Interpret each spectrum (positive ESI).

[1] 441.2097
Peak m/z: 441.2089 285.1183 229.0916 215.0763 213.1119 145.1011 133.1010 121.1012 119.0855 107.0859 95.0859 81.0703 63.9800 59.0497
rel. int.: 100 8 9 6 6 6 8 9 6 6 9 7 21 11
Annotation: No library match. Formula: undetermined. By mass alone: 145.1011 C11H13+, 119.0855 C9H11+, 107.0859 C8H11+, 95.0859 C7H11+, 81.0703 C6H9+, 59.0497 C3H7O+. Eluted at 207 s.

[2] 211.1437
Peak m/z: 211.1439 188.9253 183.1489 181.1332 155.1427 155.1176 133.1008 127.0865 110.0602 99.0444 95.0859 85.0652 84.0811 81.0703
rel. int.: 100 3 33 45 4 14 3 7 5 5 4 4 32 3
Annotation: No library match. Formula: undetermined. By mass alone: 110.0602 C6H8NO+, 99.0444 C5H7O2+, 95.0859 C7H11+, 85.0652 C5H9O+, 84.0811 C5H10N+, 81.0703 C6H9+. Eluted at 207 s.

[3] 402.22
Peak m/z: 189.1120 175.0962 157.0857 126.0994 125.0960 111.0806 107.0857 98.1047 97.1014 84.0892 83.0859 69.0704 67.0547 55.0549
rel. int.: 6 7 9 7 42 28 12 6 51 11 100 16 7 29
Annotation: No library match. Formula: undetermined. By mass alone: 107.0857 C8H11+, 97.1014 C7H13+, 83.0859 C6H11+, 69.0704 C5H9+, 67.0547 C5H7+, 55.0549 C4H7+. Eluted at 207 s.

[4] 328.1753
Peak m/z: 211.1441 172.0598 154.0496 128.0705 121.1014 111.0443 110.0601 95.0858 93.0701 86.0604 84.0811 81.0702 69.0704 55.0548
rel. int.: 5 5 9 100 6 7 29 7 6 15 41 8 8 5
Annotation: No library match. Formula: undetermined. By mass alone: 111.0443 C6H7O2+, 95.0858 C7H11+, 93.0701 C7H9+, 86.0604 C4H8NO+, 84.0811 C5H10N+, 81.0702 C6H9+, 69.0704 C5H9+. Eluted at 208 s.

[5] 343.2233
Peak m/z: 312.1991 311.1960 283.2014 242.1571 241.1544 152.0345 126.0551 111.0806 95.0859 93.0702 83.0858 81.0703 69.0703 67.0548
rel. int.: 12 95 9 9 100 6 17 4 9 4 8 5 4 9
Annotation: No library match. Formula: undetermined. By mass alone: 126.0551 C6H8NO2+, 95.0859 C7H11+, 83.0858 C6H11+, 81.0703 C6H9+, 67.0548 C5H7+. Eluted at 212 s.

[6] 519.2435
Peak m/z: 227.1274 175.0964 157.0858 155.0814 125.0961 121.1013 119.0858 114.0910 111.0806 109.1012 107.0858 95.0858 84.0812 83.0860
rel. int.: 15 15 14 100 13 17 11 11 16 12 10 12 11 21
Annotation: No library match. Formula: undetermined. By mass alone: 119.0858 C9H11+, 111.0806 C7H11O+, 109.1012 C8H13+, 107.0858 C8H11+, 95.0858 C7H11+, 84.0812 C5H10N+, 83.0860 C6H11+. Eluted at 213 s.

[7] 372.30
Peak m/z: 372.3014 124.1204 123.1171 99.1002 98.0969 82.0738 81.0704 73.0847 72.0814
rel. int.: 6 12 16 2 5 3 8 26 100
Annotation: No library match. Formula: undetermined. By mass alone: 81.0704 C6H9+, 72.0814 C4H10N+. Eluted at 216 s.

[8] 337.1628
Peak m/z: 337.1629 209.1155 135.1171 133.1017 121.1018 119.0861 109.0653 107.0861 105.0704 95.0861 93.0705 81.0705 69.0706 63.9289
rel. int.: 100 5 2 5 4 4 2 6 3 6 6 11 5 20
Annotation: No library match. Formula: undetermined. By mass alone: 119.0861 C9H11+, 109.0653 C7H9O+, 107.0861 C8H11+, 105.0704 C8H9+, 95.0861 C7H11+, 93.0705 C7H9+, 81.0705 C6H9+, 69.0706 C5H9+. Eluted at 216 s.

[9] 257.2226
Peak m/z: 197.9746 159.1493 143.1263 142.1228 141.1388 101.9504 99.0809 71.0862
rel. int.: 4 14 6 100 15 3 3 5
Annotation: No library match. Formula: undetermined. By mass alone: 142.1228 C8H16NO+, 141.1388 C8H17N2+. Eluted at 217 s.

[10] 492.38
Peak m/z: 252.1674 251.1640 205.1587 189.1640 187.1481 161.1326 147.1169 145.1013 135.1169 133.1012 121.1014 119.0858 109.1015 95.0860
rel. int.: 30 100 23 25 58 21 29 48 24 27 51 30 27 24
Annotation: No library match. Formula: undetermined. By mass alone: 161.1326 C12H17+, 145.1013 C11H13+, 119.0858 C9H11+, 109.1015 C8H13+, 95.0860 C7H11+. Eluted at 217 s.

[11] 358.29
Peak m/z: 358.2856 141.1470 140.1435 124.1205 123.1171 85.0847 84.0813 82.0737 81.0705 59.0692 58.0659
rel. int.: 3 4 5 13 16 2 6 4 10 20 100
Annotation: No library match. Formula: undetermined. By mass alone: 140.1435 C9H18N+, 84.0813 C5H10N+, 81.0705 C6H9+, 58.0659 C3H8N+. Eluted at 218 s.

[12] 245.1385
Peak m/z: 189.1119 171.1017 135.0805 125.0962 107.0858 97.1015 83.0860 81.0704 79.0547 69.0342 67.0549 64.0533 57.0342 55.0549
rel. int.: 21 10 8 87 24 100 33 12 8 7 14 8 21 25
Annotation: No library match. Formula: undetermined. By mass alone: 107.0858 C8H11+, 97.1015 C7H13+, 83.0860 C6H11+, 81.0704 C6H9+, 79.0547 C6H7+, 69.0342 C4H5O+, 67.0549 C5H7+, 57.0342 C3H5O+, 55.0549 C4H7+. Eluted at 219 s.

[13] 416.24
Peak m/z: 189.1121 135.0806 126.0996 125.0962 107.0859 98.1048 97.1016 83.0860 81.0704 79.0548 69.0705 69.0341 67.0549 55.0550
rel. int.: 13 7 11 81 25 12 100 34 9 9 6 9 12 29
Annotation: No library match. Formula: undetermined. By mass alone: 107.0859 C8H11+, 97.1016 C7H13+, 83.0860 C6H11+, 81.0704 C6H9+, 79.0548 C6H7+, 69.0705 C5H9+, 69.0341 C4H5O+, 67.0549 C5H7+, 55.0550 C4H7+. Eluted at 219 s.

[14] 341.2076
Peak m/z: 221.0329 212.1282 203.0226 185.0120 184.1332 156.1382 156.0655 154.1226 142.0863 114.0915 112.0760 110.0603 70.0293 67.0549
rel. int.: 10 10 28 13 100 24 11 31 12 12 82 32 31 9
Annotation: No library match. Formula: undetermined. By mass alone: 114.0915 C6H12NO+, 112.0760 C6H10NO+, 110.0603 C6H8NO+, 70.0293 C3H4NO+, 67.0549 C5H7+. Eluted at 219 s.

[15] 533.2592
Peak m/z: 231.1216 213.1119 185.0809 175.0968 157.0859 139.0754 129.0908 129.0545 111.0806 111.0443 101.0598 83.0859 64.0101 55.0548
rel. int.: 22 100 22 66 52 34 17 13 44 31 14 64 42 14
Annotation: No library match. Formula: undetermined. By mass alone: 111.0806 C7H11O+, 111.0443 C6H7O2+, 101.0598 C5H9O2+, 83.0859 C6H11+, 55.0548 C4H7+. Eluted at 222 s.

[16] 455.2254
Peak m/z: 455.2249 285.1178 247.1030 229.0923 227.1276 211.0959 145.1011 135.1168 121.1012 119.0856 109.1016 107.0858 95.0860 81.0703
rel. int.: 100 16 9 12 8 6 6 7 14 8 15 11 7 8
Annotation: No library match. Formula: undetermined. By mass alone: 145.1011 C11H13+, 119.0856 C9H11+, 109.1016 C8H13+, 107.0858 C8H11+, 95.0860 C7H11+, 81.0703 C6H9+. Eluted at 222 s.

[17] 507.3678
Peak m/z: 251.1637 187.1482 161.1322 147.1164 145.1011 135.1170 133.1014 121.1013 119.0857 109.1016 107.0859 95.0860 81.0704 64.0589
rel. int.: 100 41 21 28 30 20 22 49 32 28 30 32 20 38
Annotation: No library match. Formula: undetermined. By mass alone: 161.1322 C12H17+, 145.1011 C11H13+, 119.0857 C9H11+, 109.1016 C8H13+, 107.0859 C8H11+, 95.0860 C7H11+, 81.0704 C6H9+. Eluted at 223 s.

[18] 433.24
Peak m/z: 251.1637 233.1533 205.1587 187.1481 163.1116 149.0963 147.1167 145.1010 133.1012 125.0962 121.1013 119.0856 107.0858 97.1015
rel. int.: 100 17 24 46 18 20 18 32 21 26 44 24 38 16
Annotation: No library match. Formula: undetermined. By mass alone: 145.1010 C11H13+, 119.0856 C9H11+, 107.0858 C8H11+, 97.1015 C7H13+. Eluted at 223 s.

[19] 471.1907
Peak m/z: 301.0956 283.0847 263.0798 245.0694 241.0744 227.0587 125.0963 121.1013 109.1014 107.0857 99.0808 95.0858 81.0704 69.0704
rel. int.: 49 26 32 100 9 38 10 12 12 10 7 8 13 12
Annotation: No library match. Formula: undetermined. By mass alone: 125.0963 C8H13O+, 109.1014 C8H13+, 107.0857 C8H11+, 99.0808 C6H11O+, 95.0858 C7H11+, 81.0704 C6H9+, 69.0704 C5H9+. Eluted at 223 s.

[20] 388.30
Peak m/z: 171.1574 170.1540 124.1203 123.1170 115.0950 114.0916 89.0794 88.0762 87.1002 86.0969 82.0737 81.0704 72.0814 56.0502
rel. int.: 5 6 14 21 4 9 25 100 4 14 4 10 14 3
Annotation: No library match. Formula: undetermined. By mass alone: 114.0916 C6H12NO+, 88.0762 C4H10NO+, 86.0969 C5H12N+, 81.0704 C6H9+, 72.0814 C4H10N+. Eluted at 225 s.

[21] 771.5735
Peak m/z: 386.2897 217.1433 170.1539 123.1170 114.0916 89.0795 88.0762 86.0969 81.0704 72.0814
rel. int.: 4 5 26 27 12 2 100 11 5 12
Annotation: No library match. Formula: undetermined. By mass alone: 114.0916 C6H12NO+, 88.0762 C4H10NO+, 86.0969 C5H12N+, 81.0704 C6H9+, 72.0814 C4H10N+. Eluted at 225 s.

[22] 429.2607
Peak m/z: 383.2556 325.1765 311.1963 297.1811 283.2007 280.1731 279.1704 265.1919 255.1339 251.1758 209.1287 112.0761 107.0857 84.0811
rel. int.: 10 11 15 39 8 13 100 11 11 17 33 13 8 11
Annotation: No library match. Formula: undetermined. By mass alone: 112.0761 C6H10NO+, 107.0857 C8H11+, 84.0811 C5H10N+. Eluted at 226 s.

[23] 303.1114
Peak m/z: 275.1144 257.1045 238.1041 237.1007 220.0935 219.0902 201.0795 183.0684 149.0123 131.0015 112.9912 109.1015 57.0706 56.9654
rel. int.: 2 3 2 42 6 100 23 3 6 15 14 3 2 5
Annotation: Likely metal adduct ion. Confidence 0.71. Eluted at 227 s.

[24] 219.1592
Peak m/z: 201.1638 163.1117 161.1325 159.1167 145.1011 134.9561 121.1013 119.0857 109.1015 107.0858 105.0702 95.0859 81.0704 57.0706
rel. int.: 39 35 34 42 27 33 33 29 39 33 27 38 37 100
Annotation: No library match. Formula: undetermined. By mass alone: 57.0706 C4H9+. Eluted at 227 s.

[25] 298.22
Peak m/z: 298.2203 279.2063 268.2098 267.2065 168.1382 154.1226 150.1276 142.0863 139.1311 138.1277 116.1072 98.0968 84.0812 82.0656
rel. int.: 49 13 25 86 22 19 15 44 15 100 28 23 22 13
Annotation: Best ion formula, uncertain: C16H29N2O3+. What was isolated is the M+1 isotope of that ion. Confidence 0.68. Eluted at 232 s.

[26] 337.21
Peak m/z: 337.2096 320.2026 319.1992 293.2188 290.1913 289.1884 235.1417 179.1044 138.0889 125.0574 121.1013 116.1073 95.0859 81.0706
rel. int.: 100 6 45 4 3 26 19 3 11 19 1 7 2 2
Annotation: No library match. Formula: undetermined. By mass alone: 116.1073 C6H14NO+, 81.0706 C6H9+. Eluted at 232 s.

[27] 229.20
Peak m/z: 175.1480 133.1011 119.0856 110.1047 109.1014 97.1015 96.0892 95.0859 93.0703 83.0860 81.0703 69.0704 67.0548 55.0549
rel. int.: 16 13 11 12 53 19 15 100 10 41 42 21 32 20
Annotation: Ion formula C13H26NO2+; adduct and structure open. What was isolated is the M+1 isotope of that ion. Confidence 0.97. Eluted at 232 s.

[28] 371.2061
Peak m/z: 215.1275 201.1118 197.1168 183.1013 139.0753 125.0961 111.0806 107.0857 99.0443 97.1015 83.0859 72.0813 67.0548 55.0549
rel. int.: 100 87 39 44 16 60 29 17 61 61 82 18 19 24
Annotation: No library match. Formula: undetermined. By mass alone: 111.0806 C7H11O+, 107.0857 C8H11+, 99.0443 C5H7O2+, 97.1015 C7H13+, 83.0859 C6H11+, 72.0813 C4H10N+, 67.0548 C5H7+, 55.0549 C4H7+. Eluted at 235 s.

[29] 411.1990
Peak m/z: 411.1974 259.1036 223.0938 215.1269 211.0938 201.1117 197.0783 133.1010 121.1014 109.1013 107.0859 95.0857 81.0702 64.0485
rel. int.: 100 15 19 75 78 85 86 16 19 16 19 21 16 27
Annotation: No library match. Formula: undetermined. By mass alone: 109.1013 C8H13+, 107.0859 C8H11+, 95.0857 C7H11+, 81.0702 C6H9+. Eluted at 235 s.

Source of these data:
Species: Euphorbiaceae
MS platform: Q-Exactive Plus
Preparation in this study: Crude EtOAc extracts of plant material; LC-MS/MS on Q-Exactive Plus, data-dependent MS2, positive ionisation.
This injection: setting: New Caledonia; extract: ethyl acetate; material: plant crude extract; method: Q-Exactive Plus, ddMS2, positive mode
Project: New Caledonian Euphorbiaceae part2
Repository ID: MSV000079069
